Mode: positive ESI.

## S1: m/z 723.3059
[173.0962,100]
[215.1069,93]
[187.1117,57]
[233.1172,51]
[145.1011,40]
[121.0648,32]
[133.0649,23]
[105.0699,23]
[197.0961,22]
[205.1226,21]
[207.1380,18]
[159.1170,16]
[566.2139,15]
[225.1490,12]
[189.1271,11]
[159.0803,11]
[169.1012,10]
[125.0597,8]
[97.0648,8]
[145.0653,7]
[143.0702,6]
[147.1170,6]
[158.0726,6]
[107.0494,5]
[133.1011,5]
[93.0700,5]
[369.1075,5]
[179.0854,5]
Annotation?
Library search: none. Candidate ion formulas, none certain: C32H51O18+, score 0.61. Top candidate: [M+H]+ of C32H50O18. Under C32H51O18+: fragments: 233.1172 C14H17O3+, 225.1490 C13H21O3+, 215.1069 C14H15O2+, 207.1380 C13H19O2+, 205.1226 C13H17O2+, 197.0961 C14H13O+, 189.1271 C13H17O+, 187.1117 C13H15O+, 179.0854 C14H11+, 173.0962 C12H13O+, 169.1012 C13H13+, 159.1170 C12H15+, 159.0803 C11H11O+, 147.1170 C11H15+, 145.1011 C11H13+, 145.0653 C10H9O+, 143.0702 C7H11O3+, 133.1011 C10H13+, 133.0649 C9H9O+, 125.0597 C7H9O2+, 121.0648 C8H9O+, 107.0494 C7H7O+, 105.0699 C8H9+, 97.0648 C6H9O+, 93.0700 C7H9+. RT = 217 s

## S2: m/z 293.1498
[261.1234,100] = C14H17N2O3+ (CH4O lost)
[275.2004,51]
[107.0857,32] = C8H11+
[229.0970,29] = C13H13N2O2+ (C2H8O2 lost)
[215.0816,18] = C12H11N2O2+ (C3H10O2 lost)
[81.0701,18] = C6H9+
[93.0700,16] = C7H9+
[133.1014,15] = C10H13+
[119.0855,14] = C9H11+
[105.0699,13] = C8H9+
[149.0960,13] = C10H13O+
[95.0855,13] = C7H11+
[79.0545,12] = C6H7+
[147.1170,12] = C11H15+
[91.0542,12] = C7H7+
[159.1170,11] = C12H15+
[230.1051,10] = C13H14N2O2+•
[109.1012,10] = C8H13+
[231.1133,10] = C13H15N2O2+ (C2H6O2 lost)
[257.1900,10]
[97.1012,9] = C7H13+
[187.0867,9] = C11H11N2O+
[145.1011,9] = C11H13+
[125.0963,9] = C8H13O+
[163.1117,9] = C11H15O+
[97.0648,8] = C6H9O+
[121.1010,8] = C9H13+
[83.0857,8] = C6H11+
Which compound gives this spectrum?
Likely formula C15H20N2O4 ([M+H]+, ion C15H21N2O4+). A better scan would help confirm this. RT = 213 s

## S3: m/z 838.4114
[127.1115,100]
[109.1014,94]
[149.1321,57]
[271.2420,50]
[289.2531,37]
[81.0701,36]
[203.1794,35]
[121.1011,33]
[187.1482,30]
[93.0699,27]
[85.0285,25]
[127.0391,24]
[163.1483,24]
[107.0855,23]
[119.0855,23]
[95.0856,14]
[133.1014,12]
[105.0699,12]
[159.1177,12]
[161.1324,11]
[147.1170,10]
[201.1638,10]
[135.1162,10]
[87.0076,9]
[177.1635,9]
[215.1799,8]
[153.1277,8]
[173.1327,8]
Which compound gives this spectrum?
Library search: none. Formula: undetermined. Fragments with one fitting formula: 173.1327 C13H17+, 163.1483 C12H19+, 161.1324 C12H17+, 153.1277 C10H17O+, 149.1321 C11H17+, 147.1170 C11H15+, 135.1162 C10H15+, 133.1014 C10H13+, 127.0391 C6H7O3+, 121.1011 C9H13+, 119.0855 C9H11+, 109.1014 C8H13+, 107.0855 C8H11+, 105.0699 C8H9+, 95.0856 C7H11+, 93.0699 C7H9+, 87.0076 C3H3O3+, 85.0285 C4H5O2+, 81.0701 C6H9+. RT = 224 s

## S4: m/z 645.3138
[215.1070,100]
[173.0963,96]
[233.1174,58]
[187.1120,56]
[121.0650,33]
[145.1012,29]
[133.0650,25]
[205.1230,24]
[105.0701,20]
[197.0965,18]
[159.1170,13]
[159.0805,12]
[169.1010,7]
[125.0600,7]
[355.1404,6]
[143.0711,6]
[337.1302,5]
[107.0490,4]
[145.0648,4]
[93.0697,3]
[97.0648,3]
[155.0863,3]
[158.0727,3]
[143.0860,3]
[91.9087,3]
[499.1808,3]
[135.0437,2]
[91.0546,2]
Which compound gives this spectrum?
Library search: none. Candidate ion formulas, none certain: C31H49O14+, score 0.39. Fragments with one fitting formula: 169.1010 C13H13+, 159.1170 C12H15+, 145.1012 C11H13+, 125.0600 C7H9O2+, 121.0650 C8H9O+, 105.0701 C8H9+. RT = 221 s

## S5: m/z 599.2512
[303.1337,100] = C16H19N2O4+
[285.1231,97] = C16H17N2O3+
[599.2500,95] = C33H35N4O7+ (precursor)
[272.1154,57] = C15H16N2O3+•
[162.0550,38] = C9H8NO2+
[438.2028,28] = C24H28N3O5+
[257.1284,22] = C15H17N2O2+
[271.1078,15] = C15H15N2O3+
[297.1223,13] = C17H17N2O3+
[138.0550,12] = C7H8NO2+
[313.1178,12] = C17H17N2O4+
[243.1124,11] = C14H15N2O2+
[136.0757,11] = C8H10NO+
[299.1021,10] = C16H15N2O4+
[273.1238,9] = C15H17N2O3+
[420.1918,8] = C24H26N3O4+
[434.1710,8] = C24H24N3O5+
[571.2535,8] = C32H35N4O6+ (CO lost)
[581.2422,7] = C33H33N4O6+ (H2O lost)
[225.1028,6] = C14H13N2O+
[229.1334,6] = C14H17N2O+
[94.0654,3]
[242.1192,3]
[255.1128,3]
[134.0599,3]
[166.0498,3]
[213.1034,2]
[557.2387,2]
Which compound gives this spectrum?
Likely formula C33H34N4O7 ([M+H]+, ion C33H35N4O7+). RT = 218 s.
Structure candidates for C33H34N4O7 [M+H]+, most likely first: C=CC1=C(C)C(=Cc2[nH]c(C=C3N=C(C=C4NC(=O)C(C)=C4C4CO4)C(C)=C3CCC(=O)O)c(CCC(=O)O)c2C)NC1=O (in silico): 0.06; C=CC1=C(C)C(=Cc2[nH]c(C(=O)c3[nH]c(C=C4NC(=O)C(C)=C4CCC(=O)O)c(CCC(=O)O)c3C)c(C)c2C=C)NC1=O: 0.03; C=CC1=C(C)C(=Cc2[nH]c(C(=O)c3[nH]c(C=C4NC(=O)C(C)=C4C=C)c(C)c3CCC(=O)O)c(CCC(=O)O)c2C)NC1=O: 0.03; not listed: 0.88

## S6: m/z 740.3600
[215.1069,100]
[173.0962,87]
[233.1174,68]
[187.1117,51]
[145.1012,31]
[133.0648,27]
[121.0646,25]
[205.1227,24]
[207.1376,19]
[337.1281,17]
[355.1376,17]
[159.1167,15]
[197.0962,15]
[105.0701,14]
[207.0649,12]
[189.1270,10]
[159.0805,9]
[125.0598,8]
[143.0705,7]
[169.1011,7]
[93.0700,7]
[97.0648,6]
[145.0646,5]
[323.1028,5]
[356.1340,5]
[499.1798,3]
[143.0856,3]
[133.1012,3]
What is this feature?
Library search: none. Candidate ion formulas, none certain: C47H50NO7+, score 0.18; C35H54N3O14+, score 0.10. Fragments with one fitting formula: 169.1011 C13H13+, 159.1167 C12H15+, 145.1012 C11H13+, 143.0705 C7H11O3+, 125.0598 C7H9O2+, 121.0646 C8H9O+, 105.0701 C8H9+, 97.0648 C6H9O+, 93.0700 C7H9+. RT = 219 s

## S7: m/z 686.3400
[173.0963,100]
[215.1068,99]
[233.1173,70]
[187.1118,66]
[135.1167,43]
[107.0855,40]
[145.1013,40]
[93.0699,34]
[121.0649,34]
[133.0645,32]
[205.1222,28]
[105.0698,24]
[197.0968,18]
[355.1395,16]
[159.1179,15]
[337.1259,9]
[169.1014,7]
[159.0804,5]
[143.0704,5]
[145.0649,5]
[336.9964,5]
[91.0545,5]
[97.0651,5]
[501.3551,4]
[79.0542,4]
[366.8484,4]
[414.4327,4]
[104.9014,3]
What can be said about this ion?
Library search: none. Candidate ion formulas, none certain: C33H52NO14+, score 0.57. Top candidate: [M+NH4]+ of C33H48O14. Under C33H52NO14+: main product ions: 355.1395 C17H23O8+, 233.1173 C14H17O3+, 215.1068 C14H15O2+, 205.1222 C13H17O2+, 197.0968 C14H13O+, 187.1118 C13H15O+, 173.0963 C12H13O+, 169.1014 C13H13+, 159.0804 C11H11O+, 145.1013 C11H13+, 145.0649 C10H9O+, 143.0704 C7H11O3+, 135.1167 C10H15+, 133.0645 C9H9O+, 121.0649 C8H9O+, 107.0855 C8H11+, 105.0698 C8H9+, 97.0651 C6H9O+, 93.0699 C7H9+, 91.0545 C7H7+, 79.0542 C6H7+. RT = 225 s

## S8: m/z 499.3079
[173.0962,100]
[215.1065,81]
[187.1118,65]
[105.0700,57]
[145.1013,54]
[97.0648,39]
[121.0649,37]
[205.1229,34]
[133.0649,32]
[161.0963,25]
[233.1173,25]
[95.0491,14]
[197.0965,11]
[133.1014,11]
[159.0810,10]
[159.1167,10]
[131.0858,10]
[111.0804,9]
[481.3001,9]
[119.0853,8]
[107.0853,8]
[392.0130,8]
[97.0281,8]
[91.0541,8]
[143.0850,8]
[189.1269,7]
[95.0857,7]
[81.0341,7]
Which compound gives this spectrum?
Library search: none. Candidate ion formulas, none certain: C30H43O6+, score 0.61; C27H47O6S+, score 0.19. Under C30H43O6+: peaks explained: 233.1173 C14H17O3+, 215.1065 C14H15O2+, 205.1229 C13H17O2+, 197.0965 C14H13O+, 189.1269 C13H17O+, 187.1118 C13H15O+, 173.0962 C12H13O+, 161.0963 C11H13O+, 159.1167 C12H15+, 159.0810 C11H11O+, 145.1013 C11H13+, 143.0850 C11H11+, 133.1014 C10H13+, 133.0649 C9H9O+, 131.0858 C10H11+, 121.0649 C8H9O+, 119.0853 C9H11+, 111.0804 C7H11O+, 107.0853 C8H11+, 105.0700 C8H9+, 97.0648 C6H9O+, 97.0281 C5H5O2+, 95.0857 C7H11+, 95.0491 C6H7O+, 91.0541 C7H7+, 81.0341 C5H5O+. RT = 223 s

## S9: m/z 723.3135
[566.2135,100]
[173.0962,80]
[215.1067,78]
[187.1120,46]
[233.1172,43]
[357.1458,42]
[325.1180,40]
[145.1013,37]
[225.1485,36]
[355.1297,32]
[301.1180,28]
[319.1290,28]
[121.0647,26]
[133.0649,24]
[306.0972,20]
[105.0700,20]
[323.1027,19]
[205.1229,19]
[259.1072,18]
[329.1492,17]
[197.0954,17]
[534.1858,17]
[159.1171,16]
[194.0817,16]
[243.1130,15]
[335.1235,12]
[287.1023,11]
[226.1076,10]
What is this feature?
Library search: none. Candidate ion formulas, none certain: C38H47N2O12+, score 0.16. Fragments with one fitting formula: 159.1171 C12H15+, 145.1013 C11H13+, 121.0647 C8H9O+, 105.0700 C8H9+. RT = 215 s

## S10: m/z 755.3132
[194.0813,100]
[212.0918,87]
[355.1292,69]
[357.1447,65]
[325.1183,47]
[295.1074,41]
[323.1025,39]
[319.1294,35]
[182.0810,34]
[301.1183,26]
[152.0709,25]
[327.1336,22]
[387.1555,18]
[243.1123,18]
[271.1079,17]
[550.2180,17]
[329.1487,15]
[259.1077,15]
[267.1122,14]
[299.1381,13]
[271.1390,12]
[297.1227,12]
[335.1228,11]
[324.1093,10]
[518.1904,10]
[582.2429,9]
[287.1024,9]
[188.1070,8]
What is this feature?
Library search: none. Formula: undetermined. Fragments with one fitting formula: 152.0709 C8H10NO2+. RT = 214 s

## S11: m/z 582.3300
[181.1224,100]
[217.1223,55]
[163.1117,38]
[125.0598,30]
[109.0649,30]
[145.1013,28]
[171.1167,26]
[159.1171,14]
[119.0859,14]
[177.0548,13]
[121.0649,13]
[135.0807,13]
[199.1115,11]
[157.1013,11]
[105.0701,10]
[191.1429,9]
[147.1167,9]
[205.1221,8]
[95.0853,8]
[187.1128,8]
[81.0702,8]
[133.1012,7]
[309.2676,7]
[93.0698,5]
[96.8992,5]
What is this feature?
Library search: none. Candidate ion formulas, none certain: C30H48NO10+, score 0.15. Fragments with one fitting formula: 171.1167 C13H15+, 163.1117 C11H15O+, 159.1171 C12H15+, 157.1013 C12H13+, 147.1167 C11H15+, 145.1013 C11H13+, 135.0807 C9H11O+, 133.1012 C10H13+, 125.0598 C7H9O2+, 121.0649 C8H9O+, 119.0859 C9H11+, 109.0649 C7H9O+, 105.0701 C8H9+, 95.0853 C7H11+, 93.0698 C7H9+, 81.0702 C6H9+. RT = 215 s

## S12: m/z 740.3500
[215.1070,100] = C14H15O2+
[173.0962,66] = C12H13O+
[233.1172,59] = C14H17O3+
[187.1118,52] = C13H15O+
[145.1011,35] = C11H13+
[205.1223,29] = C13H17O2+
[189.1274,29] = C13H17O+
[133.0648,22] = C9H9O+
[121.0646,21] = C8H9O+
[105.0699,20] = C8H9+
[355.1391,15] = C17H23O8+
[197.0961,13] = C14H13O+
[337.1294,13] = C17H21O7+
[207.1371,11] = C13H19O2+
[147.1166,11] = C11H15+
[159.1175,10] = C12H15+
[159.0807,7] = C11H11O+
[125.0597,6] = C7H9O2+
[143.0706,6] = C7H11O3+
[93.0699,5] = C7H9+
[97.0647,5] = C6H9O+
[107.0491,3]
[131.0853,3]
[499.1780,3]
[145.0640,3]
[179.0854,3]
[119.0855,3]
[147.0805,2]
Best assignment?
Tentative composition C36H54NO15+. RT = 213 s

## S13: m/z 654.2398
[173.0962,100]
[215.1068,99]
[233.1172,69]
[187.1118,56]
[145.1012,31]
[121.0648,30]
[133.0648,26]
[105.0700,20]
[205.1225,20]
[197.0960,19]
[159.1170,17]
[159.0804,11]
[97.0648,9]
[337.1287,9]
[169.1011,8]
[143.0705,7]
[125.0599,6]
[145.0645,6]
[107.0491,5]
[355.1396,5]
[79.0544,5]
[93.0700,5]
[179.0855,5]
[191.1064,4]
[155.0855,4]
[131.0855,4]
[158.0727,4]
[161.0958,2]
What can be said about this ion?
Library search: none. Candidate ion formulas, none certain: C30H40NO15+, score 0.81. Top candidate: [M+NH4]+ of C30H36O15. Under C30H40NO15+: fragments: 355.1396 C17H23O8+, 337.1287 C17H21O7+, 233.1172 C14H17O3+, 215.1068 C14H15O2+, 205.1225 C13H17O2+, 197.0960 C14H13O+, 191.1064 C12H15O2+, 187.1118 C13H15O+, 179.0855 C14H11+, 173.0962 C12H13O+, 169.1011 C13H13+, 159.1170 C12H15+, 159.0804 C11H11O+, 155.0855 C12H11+, 145.1012 C11H13+, 145.0645 C10H9O+, 143.0705 C7H11O3+, 133.0648 C9H9O+, 125.0599 C7H9O2+, 121.0648 C8H9O+, 107.0491 C7H7O+, 105.0700 C8H9+, 97.0648 C6H9O+, 93.0700 C7H9+, 79.0544 C6H7+. RT = 216 s

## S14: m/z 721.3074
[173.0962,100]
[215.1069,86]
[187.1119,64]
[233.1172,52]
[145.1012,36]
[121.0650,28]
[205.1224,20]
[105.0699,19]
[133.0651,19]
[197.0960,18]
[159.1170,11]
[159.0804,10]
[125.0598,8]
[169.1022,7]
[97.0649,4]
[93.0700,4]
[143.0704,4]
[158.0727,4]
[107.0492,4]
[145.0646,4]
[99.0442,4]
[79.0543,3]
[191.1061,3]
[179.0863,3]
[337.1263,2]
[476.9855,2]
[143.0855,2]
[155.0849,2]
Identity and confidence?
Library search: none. Candidate ion formulas, none certain: C36H49O15+, score 0.81. Top candidate: [M+H]+ of C36H48O15. Under C36H49O15+: assigned ions: 233.1172 C14H17O3+, 215.1069 C14H15O2+, 205.1224 C13H17O2+, 197.0960 C14H13O+, 187.1119 C13H15O+, 173.0962 C12H13O+, 169.1022 C13H13+, 159.1170 C12H15+, 159.0804 C11H11O+, 145.1012 C11H13+, 133.0651 C9H9O+, 125.0598 C7H9O2+, 121.0650 C8H9O+, 105.0699 C8H9+. RT = 225 s

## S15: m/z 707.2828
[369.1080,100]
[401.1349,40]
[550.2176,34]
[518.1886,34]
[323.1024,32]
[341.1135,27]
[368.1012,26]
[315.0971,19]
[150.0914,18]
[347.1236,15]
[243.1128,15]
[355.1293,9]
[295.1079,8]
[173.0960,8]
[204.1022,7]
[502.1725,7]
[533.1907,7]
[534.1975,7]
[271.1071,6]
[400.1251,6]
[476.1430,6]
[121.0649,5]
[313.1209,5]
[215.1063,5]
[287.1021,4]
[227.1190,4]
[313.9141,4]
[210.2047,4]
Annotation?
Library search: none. Formula: undetermined. Fragments with one fitting formula: 150.0914 C9H12NO+, 121.0649 C8H9O+. RT = 219 s

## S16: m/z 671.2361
[339.0979,100] = C18H15N2O5+
[367.0926,25] = C19H15N2O6+
[385.1032,24] = C19H17N2O7+
[639.2098,16] = C34H31N4O9+ (CH4O lost)
[317.1124,8] = C16H17N2O5+
[294.0992,8]
[307.0711,8] = C17H11N2O4+
[188.0342,8] = C10H6NO3+
[206.0448,4] = C10H8NO4+
[295.1062,4]
[299.1020,4]
[220.0602,3]
[293.0918,2]
[294.0649,2]
[325.0817,1]
[136.0758,1]
[297.0856,1]
[267.1138,1]
[93.0699,1]
[452.1830,1]
What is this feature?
Tentative composition C35H35N4O10+. RT = 218 s

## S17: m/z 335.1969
[120.0808,100] = C8H10N+
[180.1019,71] = C10H14NO2+
[86.0965,25] = C5H12N+
[128.1070,20] = C7H14NO+
[163.0757,5] = C10H11O2+
[156.1019,4]
[131.0493,2]
[121.0654,1]
[218.9267,1]
Annotation?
[M+H]+ of C18H26N2O4; a weak lead is COC(=O)C(Cc1ccccc1)NC(=O)C(CC(C)C)NC(C)=O or something close to it. Likely class: Carboxylic acids and derivatives. RT = 222 s.
Structure candidates for C18H26N2O4 [M+H]+, most likely first: COC(=O)C(Cc1ccccc1)NC(=O)C(CC(C)C)NC(C)=O: 0.63; not listed: 0.37

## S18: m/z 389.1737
[204.0659,100] = C11H10NO3+
[339.1342,31] = C19H19N2O4+ (CH6O2 lost)
[172.0394,26] = C10H6NO2+
[305.1118,20]
[287.1025,16] = C15H15N2O4+
[311.1394,16] = C18H19N2O3+ (C2H6O3 lost)
[357.1079,15]
[166.0860,11] = C9H12NO2+
[311.1047,7]
[339.0985,5]
[283.1085,5] = C16H15N2O3+
[329.1143,4] = C17H17N2O5+ (C3H8O lost)
[176.1072,4] = C11H14NO+
[136.0763,4]
[122.0971,3]
[371.1210,3]
[357.1474,3]
[259.1049,3]
[160.0398,3]
[241.0977,3]
[148.0755,3]
[138.0915,3]
[150.0917,3]
[120.0811,3]
[251.1169,3]
[357.6835,2]
[169.9566,2]
[126.8364,2]
What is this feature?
Tentative composition C20H25N2O6+. RT = 216 s

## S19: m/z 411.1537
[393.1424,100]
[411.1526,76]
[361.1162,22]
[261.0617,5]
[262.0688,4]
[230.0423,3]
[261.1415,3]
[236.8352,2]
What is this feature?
Likely metal adduct ion. RT = 219 s

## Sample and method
Source: Cucumis melo (melon)
Instrument: Q Exactive
This injection: treatment: Pseudomonas chlororaphis 1606 alone; material: leaves; time: 5 days
Project: bacterized leaves
